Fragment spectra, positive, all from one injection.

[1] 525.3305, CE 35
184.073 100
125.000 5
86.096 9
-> Probably PC 16:1, C24H46NO8P, as [M+NH4]+. (p = 0.80). Eluted at 8.3 min.

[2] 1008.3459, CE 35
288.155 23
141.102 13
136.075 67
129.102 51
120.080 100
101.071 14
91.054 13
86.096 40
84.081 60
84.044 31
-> Low-mass fragments fit 136.075 C8H10NO+, 129.102 C6H13N2O+, 120.080 C8H10N+, 86.096 C5H12N+, 84.081 C5H10N+. The spectrum may be mixed. Eluted at 8.3 min.

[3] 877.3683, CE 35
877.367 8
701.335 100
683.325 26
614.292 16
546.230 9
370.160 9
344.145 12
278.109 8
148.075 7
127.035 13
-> Tentatively CCC(C(C)OC1OC(C(=O)O)C(O)C(O)C1O)n1ncn(-c2ccc(N3CCN(c4ccc(OCC5COC(Cn6cncn6)(c6ccc(F)cc6F)C5)cc4)CC3)cc2)c1=O or a related isomer (C43H50F2N8O10, [M+H]+). (p = 0.52). Eluted at 8.4 min.
Structure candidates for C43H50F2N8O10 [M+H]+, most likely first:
  CCC(C(C)OC1OC(C(=O)O)C(O)C(O)C1O)n1ncn(-c2ccc(N3CCN(c4ccc(OCC5COC(Cn6cncn6)(c6ccc(F)cc6F)C5)cc4)CC3)cc2)c1=O 0.49
  CCC(C(C)O)n1ncn(-c2ccc(N3CCN(c4ccc(OCC5COC(Cn6c[n+](C7OC(C(=O)[O-])C(O)C(O)C7O)cn6)(c6ccc(F)cc6F)C5)cc4)CC3)cc2)c1=O 0.07
  none of these 0.44

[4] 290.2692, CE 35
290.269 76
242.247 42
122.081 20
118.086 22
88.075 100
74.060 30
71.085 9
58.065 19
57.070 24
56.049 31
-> Tentatively N,N-bis(2-hydroxyethyl)dodecan-1-amine oxide, CCCCCCCCCCCC[N+]([O-])(CCO)CCO or a related isomer (C16H35NO3, [M+H]+). Likely class: Organonitrogen compounds. (p = 0.51). Eluted at 8.4 min.
Structure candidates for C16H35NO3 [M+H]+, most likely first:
  N,N-bis(2-hydroxyethyl)dodecan-1-amine oxide, CCCCCCCCCCCC[N+]([O-])(CCO)CCO 0.51
  none of these 0.49

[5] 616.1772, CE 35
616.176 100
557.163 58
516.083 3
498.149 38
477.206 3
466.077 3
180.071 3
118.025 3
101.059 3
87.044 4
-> Low-mass fragments fit 101.059 C5H9O2+, 87.044 C4H7O2+. Eluted at 8.4 min.

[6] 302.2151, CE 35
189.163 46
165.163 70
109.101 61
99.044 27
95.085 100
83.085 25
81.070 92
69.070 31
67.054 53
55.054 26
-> Best ion formula, uncertain: C16H32NO2S+. (p = 0.81). Eluted at 8.4 min.

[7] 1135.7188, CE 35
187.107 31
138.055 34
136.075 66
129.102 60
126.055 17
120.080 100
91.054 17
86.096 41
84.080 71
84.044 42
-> Low-mass fragments fit 136.075 C8H10NO+, 129.102 C6H13N2O+, 120.080 C8H10N+, 84.080 C5H10N+, 84.044 C4H6NO+. The spectrum may be mixed. Eluted at 8.4 min.

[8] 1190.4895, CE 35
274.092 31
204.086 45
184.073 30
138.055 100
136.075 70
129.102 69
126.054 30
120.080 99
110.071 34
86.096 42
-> Low-mass fragments fit 138.055 C7H8NO2+, 136.075 C8H10NO+, 129.102 C6H13N2O+, 120.080 C8H10N+, 86.096 C5H12N+. Eluted at 8.4 min.

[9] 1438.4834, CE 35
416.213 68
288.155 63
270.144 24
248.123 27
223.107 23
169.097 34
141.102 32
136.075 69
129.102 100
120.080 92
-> Low-mass fragments fit 169.097 C8H13N2O2+, 141.102 C7H13N2O+, 136.075 C8H10NO+, 129.102 C6H13N2O+, 120.080 C8H10N+. The spectrum may be mixed. Eluted at 8.5 min.

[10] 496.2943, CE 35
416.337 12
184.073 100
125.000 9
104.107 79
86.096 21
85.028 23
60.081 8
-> Tentative formulas, best first: C23H48NO6P2+, score 0.27. Low-mass fragments fit 104.107 C5H14NO+, 86.096 C5H12N+, 85.028 C4H5O2+, 60.081 C3H10N+. The spectrum may be mixed. Eluted at 8.5 min.

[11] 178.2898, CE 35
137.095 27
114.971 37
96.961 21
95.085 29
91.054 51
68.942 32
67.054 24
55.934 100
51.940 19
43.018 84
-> No annotation. Eluted at 8.5 min.

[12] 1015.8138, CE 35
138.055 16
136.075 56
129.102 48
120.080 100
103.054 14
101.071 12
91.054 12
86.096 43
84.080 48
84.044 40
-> Low-mass fragments fit 136.075 C8H10NO+, 129.102 C6H13N2O+, 120.080 C8H10N+, 86.096 C5H12N+, 84.080 C5H10N+. Eluted at 8.5 min.

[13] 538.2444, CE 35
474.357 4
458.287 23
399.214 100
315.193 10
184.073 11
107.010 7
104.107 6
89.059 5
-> Likely formula C25H41NO8S ([M+Na]+, ion C25H41NNaO8S+). Another ion of the same compound would help confirm this. (p = 0.89). Eluted at 8.5 min.

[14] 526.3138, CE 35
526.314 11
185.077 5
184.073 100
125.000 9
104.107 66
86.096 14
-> Tentatively the lipid PC 16:0;O (C24H48NO9P, [M+H]+). (p = 0.92). Eluted at 8.6 min.

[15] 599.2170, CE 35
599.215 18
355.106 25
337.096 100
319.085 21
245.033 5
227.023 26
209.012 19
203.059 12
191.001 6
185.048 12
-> Tentative formulas, best first: C28H41O10P2+, score 0.63; C29H35N4O8S+, score 0.15. If right, neutral C28H40O10P2, [M+H]+. Eluted at 8.6 min.

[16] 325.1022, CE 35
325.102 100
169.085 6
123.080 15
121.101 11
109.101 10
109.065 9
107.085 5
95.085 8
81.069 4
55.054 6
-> Tentative formulas, best first: C10H23NaO8P+, score 0.69. If right, neutral C10H23O8P, [M+Na]+. Low-mass fragments fit 123.080 C8H11O+, 121.101 C9H13+, 109.101 C8H13+, 109.065 C7H9O+, 95.085 C7H11+. Eluted at 8.6 min.

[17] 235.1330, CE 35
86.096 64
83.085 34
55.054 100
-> Low-mass fragments fit 86.096 C5H12N+, 83.085 C6H11+, 55.054 C4H7+. Eluted at 8.6 min.

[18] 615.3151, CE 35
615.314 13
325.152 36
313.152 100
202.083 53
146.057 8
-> [M+Na]+ of C33H44N4O6, probably Urobilinogen, CCC1=C(C)C(Cc2[nH]c(Cc3[nH]c(CC4NC(=O)C(C)=C4CC)c(C)c3CCC(=O)O)c(CCC(=O)O)c2C)NC1=O. Likely class: Tetrapyrroles and derivatives. (p = 0.73). Eluted at 8.7 min.
Structure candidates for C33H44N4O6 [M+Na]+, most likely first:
  Urobilinogen, CCC1=C(C)C(Cc2[nH]c(Cc3[nH]c(CC4NC(=O)C(C)=C4CC)c(C)c3CCC(=O)O)c(CCC(=O)O)c2C)NC1=O 0.73
  CCC1=C(C)C(Cc2[nH]c(Cc3[nH]c(CC4NC(=O)C(CC)=C4C)c(C)c3CCC(=O)O)c(CCC(=O)O)c2C)NC1=O 0.08
  none of these 0.19

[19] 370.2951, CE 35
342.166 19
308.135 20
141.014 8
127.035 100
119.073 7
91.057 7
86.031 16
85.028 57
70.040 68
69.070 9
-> The ion is C21H40NO4+. This scan alone may not settle the call. Some main peaks are unassigned, so the spectrum may be mixed. Eluted at 8.7 min.

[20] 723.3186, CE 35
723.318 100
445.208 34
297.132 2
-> [M+Na]+ of C37H42F2N8O4; best candidate, uncertain: Posaconazole, CCC(C(C)O)n1ncn(-c2ccc(N3CCN(c4ccc(OCC5COC(Cn6cncn6)(c6ccc(F)cc6F)C5)cc4)CC3)cc2)c1=O. (p = 0.57). Eluted at 8.8 min.
Structure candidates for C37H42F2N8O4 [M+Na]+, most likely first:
  Posaconazole, CCC(C(C)O)n1ncn(-c2ccc(N3CCN(c4ccc(OCC5COC(Cn6cncn6)(c6ccc(F)cc6F)C5)cc4)CC3)cc2)c1=O 0.57
  none of these 0.43

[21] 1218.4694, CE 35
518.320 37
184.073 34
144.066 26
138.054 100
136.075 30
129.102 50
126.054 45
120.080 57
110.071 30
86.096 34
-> Low-mass fragments fit 138.054 C7H8NO2+, 129.102 C6H13N2O+, 126.054 C6H8NO2+, 120.080 C8H10N+, 86.096 C5H12N+. Eluted at 8.8 min.

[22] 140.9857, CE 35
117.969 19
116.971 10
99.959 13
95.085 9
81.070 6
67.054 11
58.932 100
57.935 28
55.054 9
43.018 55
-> Likely inorganic or metal-containing ion. (p = 0.80). Eluted at 8.9 min.

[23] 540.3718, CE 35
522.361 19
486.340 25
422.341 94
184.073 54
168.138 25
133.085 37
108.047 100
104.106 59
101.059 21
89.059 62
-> Low-mass fragments fit 168.138 C10H18NO+, 133.085 C6H13O3+, 104.106 C5H14NO+, 101.059 C5H9O2+, 89.059 C4H9O2+. Eluted at 8.9 min.

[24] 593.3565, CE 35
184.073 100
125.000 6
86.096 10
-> Tentatively the lipid PC 20:3;O (C28H50NO9P, [M+NH4]+). (p = 0.64). Eluted at 9.0 min.

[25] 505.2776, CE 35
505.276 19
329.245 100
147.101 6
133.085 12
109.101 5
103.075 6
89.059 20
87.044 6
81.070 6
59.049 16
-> Tentative formulas, best first: C26H42NaO8+, score 0.31. Mass differences fit C6H8O6 to 329.245. Low-mass fragments fit 147.101 C7H15O3+, 133.085 C6H13O3+, 89.059 C4H9O2+, 81.070 C6H9+, 59.049 C3H7O+. Eluted at 9.1 min.

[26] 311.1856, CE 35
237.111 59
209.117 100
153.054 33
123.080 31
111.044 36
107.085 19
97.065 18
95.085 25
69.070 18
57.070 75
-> Likely formula C17H26O5 ([M+H]+, ion C17H27O5+). This scan alone may not settle the call. (p = 0.83). Eluted at 9.1 min.

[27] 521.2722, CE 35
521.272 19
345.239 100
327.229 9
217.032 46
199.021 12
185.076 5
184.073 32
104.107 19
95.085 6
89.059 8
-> Mass differences fit C6H8O6 to 345.239. Low-mass fragments fit 104.107 C5H14NO+, 95.085 C7H11+, 89.059 C4H9O2+. Eluted at 9.1 min.

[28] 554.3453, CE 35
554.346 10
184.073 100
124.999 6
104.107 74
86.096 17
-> Tentatively the lipid PC 18:0;O (C26H52NO9P, [M+H]+). (p = 0.92). Eluted at 9.1 min.

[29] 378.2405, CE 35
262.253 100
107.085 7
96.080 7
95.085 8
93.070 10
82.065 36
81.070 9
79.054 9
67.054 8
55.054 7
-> The ion is C18H37NO5P+. Eluted at 9.1 min.

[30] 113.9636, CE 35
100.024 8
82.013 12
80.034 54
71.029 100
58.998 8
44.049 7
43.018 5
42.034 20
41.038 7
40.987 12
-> Unassigned. Eluted at 9.1 min.

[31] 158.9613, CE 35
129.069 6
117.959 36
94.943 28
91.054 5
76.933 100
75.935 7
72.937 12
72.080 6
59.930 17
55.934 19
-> No confident match or formula. Eluted at 9.2 min.

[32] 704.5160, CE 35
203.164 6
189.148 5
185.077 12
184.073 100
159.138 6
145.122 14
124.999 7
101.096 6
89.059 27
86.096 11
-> Low-mass fragments fit 159.138 C9H19O2+, 145.122 C8H17O2+, 101.096 C6H13O+, 89.059 C4H9O2+, 86.096 C5H12N+. Eluted at 9.3 min.

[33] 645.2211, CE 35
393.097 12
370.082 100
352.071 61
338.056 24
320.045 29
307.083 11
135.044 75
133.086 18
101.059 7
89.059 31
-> Low-mass fragments fit 133.086 C6H13O3+, 101.059 C5H9O2+, 89.059 C4H9O2+. Eluted at 9.4 min.

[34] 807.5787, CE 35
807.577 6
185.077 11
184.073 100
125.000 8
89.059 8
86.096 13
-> Low-mass fragments fit 89.059 C4H9O2+, 86.096 C5H12N+. Eluted at 9.5 min.

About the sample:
Sample origin: Homo sapiens
MS platform: Thermo Orbitrap Fusion Lumos Tribrid
Method: reversed-phase positive
Time: day 28 after CAR T infusion
Material: bone marrow serum
Treatment: CD19 CAR T cell therapy
Clinical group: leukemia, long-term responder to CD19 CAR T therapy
Sample: sample source: Bone marrow serum
Title: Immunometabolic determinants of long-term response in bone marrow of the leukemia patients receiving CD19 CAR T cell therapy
